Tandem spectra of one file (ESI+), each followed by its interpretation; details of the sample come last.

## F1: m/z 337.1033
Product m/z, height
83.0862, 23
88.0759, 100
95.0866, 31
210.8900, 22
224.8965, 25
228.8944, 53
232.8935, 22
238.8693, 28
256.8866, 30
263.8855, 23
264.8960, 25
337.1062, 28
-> Fragments with one fitting formula: 88.0759 C4H10NO+, 83.0862 C6H11+. No formula scored well. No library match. It comes off at 9.5 min.

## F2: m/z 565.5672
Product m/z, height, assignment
203.0533, 6, 
281.2940, 22, C18H37N2+
282.2780, 100, C18H36NO+
283.2815, 27, 
299.3076, 24, 
300.3091, 8, 
309.3263, 21, C20H41N2+
310.3099, 96, C20H40NO+
311.3151, 24, 
327.3365, 32, C20H43N2O+
328.3410, 5, 
565.5700, 9, C36H73N2O2+ (precursor)
-> Likely N-[2-(hexadecanoylamino)ethyl]octadecanamide, CCCCCCCCCCCCCCCCCC(=O)NCCNC(=O)CCCCCCCCCCCCCCC or a close isomer (C36H72N2O2, [M+H]+). Likely class: Fatty Acyls. (p = 0.73). It comes off at 9.8 min.
Chance of each structure for C36H72N2O2 [M+H]+: N-[2-(hexadecanoylamino)ethyl]octadecanamide, CCCCCCCCCCCCCCCCCC(=O)NCCNC(=O)CCCCCCCCCCCCCCC (0.73) | something else (0.27)

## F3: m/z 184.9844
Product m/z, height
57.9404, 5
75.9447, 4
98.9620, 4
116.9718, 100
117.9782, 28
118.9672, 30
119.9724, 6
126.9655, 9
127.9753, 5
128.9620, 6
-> Likely inorganic or metal-containing ion. (p = 0.80). It comes off at 10.0 min.

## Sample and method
Source: Malus domestica
Acquired on: maXis
Sample metadata: method: maXis Impact HD, C18, positive; material: apple cider; extract: ethanol-water (9:1); strain: Fuji
